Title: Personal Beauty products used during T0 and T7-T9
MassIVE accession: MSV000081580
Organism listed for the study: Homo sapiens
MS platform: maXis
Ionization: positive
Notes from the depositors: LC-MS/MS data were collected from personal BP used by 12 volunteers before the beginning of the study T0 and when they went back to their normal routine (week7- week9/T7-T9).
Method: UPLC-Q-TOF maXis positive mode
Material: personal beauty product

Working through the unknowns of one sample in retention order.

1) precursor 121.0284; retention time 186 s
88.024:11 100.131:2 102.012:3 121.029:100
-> Best ion formula, uncertain: C7H5O2+. This ion alone may not settle the call.

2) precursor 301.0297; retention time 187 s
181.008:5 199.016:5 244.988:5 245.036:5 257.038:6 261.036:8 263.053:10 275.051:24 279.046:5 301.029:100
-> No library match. No confident formula. Mass differences fit CO2 to 257.038.

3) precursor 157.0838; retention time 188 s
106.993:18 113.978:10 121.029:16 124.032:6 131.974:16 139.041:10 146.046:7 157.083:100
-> The ion is C6H14NaO3+. This ion alone may not settle the call.
